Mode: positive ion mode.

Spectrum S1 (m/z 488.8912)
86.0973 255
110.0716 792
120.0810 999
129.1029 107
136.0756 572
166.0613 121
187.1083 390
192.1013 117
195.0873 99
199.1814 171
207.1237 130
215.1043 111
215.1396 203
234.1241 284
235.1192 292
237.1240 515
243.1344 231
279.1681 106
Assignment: By mass alone: 86.0973 C5H12N+. Possible markers: 86.0973 (leucine or isoleucine immonium). Eluted at 3.8 min.

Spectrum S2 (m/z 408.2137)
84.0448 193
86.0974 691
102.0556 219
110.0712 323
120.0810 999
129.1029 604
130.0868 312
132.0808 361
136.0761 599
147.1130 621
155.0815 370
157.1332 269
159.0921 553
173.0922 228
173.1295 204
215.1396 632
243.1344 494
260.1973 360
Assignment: Peaks explained: 243.1344 C11H19N2O4+, 215.1396 C10H19N2O3+, 159.0921 C10H11N2+, 147.1130 C6H15N2O2+, 136.0761 C8H10NO+, 86.0974 C5H12N+. Best ion formula, uncertain: C20H30N3O6+. Eluted at 3.6 min.
Candidates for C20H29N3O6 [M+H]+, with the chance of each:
  Glu-Ile-Phe, CCC(C)C(NC(=O)C(N)CCC(=O)O)C(=O)NC(Cc1ccccc1)C(=O)O: 0.20
  Glu-Leu-Phe, CC(C)CC(NC(=O)C(N)CCC(=O)O)C(=O)NC(Cc1ccccc1)C(=O)O: 0.03
  something else: 0.77

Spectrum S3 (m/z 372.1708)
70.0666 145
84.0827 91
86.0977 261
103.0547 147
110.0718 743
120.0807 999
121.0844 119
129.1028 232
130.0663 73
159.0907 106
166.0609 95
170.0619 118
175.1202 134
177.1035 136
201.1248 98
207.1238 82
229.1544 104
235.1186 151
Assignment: By mass alone: 130.0663 C9H8N+, 103.0547 C8H7+, 86.0977 C5H12N+. Possible markers: 86.0977 (leucine or isoleucine immonium). Eluted at 3.7 min.

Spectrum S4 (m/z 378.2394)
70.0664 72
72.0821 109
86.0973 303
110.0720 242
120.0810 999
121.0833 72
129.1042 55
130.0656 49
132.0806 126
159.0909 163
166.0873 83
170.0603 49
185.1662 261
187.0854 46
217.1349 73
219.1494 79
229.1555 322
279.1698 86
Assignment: Tentatively Val-Phe-Ile, CCC(C)C(NC(=O)C(Cc1ccccc1)NC(=O)C(N)C(C)C)C(=O)O or a related isomer (C20H31N3O4, [M+H]+). Eluted at 3.7 min.

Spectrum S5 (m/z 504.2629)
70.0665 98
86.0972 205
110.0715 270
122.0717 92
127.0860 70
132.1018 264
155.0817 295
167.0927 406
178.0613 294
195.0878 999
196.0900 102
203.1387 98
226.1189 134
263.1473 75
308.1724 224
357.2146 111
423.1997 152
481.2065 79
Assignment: By mass alone: 86.0972 C5H12N+. Possible markers: 86.0972 (leucine or isoleucine immonium). Eluted at 3.7 min.

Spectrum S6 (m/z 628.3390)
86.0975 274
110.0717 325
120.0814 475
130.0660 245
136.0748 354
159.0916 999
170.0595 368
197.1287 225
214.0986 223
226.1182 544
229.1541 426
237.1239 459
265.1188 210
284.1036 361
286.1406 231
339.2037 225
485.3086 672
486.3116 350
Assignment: By mass alone: 159.0916 C10H11N2+, 130.0660 C9H8N+, 86.0975 C5H12N+. Possible markers: 159.0916 (tryptophan immonium), 130.0660 (indole methylene), 86.0975 (leucine or isoleucine immonium). Eluted at 3.7 min.

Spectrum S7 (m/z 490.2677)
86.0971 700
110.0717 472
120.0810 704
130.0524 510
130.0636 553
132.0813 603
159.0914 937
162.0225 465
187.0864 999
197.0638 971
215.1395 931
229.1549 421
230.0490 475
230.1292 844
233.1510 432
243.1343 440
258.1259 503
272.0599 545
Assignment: Fragments: 230.1292 C13H16N3O+, 215.1395 C10H19N2O3+, 187.0864 C11H11N2O+, 159.0914 C10H11N2+. C24H36N5O6+; most likely C24H35N5O6 as [M+H]+. No structure assigned. Eluted at 3.7 min.

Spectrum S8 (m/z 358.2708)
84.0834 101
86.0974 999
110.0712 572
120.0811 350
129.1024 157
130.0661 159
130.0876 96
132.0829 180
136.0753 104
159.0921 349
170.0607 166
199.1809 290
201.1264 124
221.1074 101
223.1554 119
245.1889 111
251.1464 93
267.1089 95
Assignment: Tentatively Leu-Leu-Ile, CCC(C)C(NC(=O)C(CC(C)C)NC(=O)C(N)CC(C)C)C(=O)O or a related isomer (C18H35N3O4, [M+H]+). A better scan would help confirm this. Eluted at 3.7 min.
Candidates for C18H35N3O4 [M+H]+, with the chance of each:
  Leu-leu-leu, CC(C)CC(N)C(=O)NC(CC(C)C)C(=O)NC(CC(C)C)C(=O)O: 0.12
  Leu-Leu-Ile, CCC(C)C(NC(=O)C(CC(C)C)NC(=O)C(N)CC(C)C)C(=O)O: 0.03
  Ile-Ile-Ile, CCC(C)C(N)C(=O)NC(C(=O)NC(C(=O)O)C(C)CC)C(C)CC: 0.03
  something else: 0.82

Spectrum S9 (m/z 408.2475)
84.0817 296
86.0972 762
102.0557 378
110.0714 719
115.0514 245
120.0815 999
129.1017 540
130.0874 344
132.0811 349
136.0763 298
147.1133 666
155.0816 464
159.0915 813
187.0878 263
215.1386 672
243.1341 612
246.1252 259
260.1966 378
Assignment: By mass alone: 159.0915 C10H11N2+, 102.0557 C4H8NO2+, 86.0972 C5H12N+. Possible markers: 159.0915 (tryptophan immonium), 86.0972 (leucine or isoleucine immonium). Eluted at 3.6 min.

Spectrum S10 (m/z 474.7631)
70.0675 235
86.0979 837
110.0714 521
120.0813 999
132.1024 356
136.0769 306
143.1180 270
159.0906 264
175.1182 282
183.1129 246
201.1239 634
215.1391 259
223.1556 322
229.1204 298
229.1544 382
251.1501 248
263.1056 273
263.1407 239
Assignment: By mass alone: 136.0769 C8H10NO+. Possible markers: 136.0769 (tyrosine immonium). Eluted at 3.7 min.

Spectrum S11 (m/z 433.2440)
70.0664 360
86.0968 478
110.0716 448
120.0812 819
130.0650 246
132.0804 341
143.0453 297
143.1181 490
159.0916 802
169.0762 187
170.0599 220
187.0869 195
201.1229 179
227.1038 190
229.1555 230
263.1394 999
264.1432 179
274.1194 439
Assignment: Best ion formula, uncertain: C22H33N4O5+. Eluted at 3.7 min.

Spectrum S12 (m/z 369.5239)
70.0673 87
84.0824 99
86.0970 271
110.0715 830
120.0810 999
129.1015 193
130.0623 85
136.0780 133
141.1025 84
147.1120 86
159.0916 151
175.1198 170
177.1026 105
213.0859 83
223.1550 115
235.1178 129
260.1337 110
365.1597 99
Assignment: By mass alone: 159.0916 C10H11N2+, 147.1120 C6H15N2O2+, 86.0970 C5H12N+. Possible markers: 159.0916 (tryptophan immonium), 86.0970 (leucine or isoleucine immonium). Eluted at 3.7 min.

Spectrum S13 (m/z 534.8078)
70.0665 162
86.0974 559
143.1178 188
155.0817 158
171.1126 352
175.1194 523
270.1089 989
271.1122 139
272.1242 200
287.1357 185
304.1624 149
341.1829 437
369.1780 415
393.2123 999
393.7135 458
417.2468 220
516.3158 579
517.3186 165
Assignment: By mass alone: 86.0974 C5H12N+. Possible markers: 86.0974 (leucine or isoleucine immonium). Eluted at 3.7 min.

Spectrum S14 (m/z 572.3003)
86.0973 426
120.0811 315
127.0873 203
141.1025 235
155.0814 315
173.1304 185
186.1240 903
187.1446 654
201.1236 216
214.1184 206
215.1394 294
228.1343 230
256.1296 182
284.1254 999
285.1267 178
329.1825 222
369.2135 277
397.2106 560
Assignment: By mass alone: 86.0973 C5H12N+. Possible markers: 86.0973 (leucine or isoleucine immonium). Eluted at 3.7 min.

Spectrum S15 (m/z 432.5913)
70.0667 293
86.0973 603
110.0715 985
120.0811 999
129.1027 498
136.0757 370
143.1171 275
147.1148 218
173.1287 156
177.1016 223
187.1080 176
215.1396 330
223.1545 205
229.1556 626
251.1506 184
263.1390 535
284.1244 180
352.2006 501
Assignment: By mass alone: 86.0973 C5H12N+. Possible markers: 86.0973 (leucine or isoleucine immonium). Eluted at 3.7 min.

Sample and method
Sample origin: Mus musculus
MS platform: impact
Method: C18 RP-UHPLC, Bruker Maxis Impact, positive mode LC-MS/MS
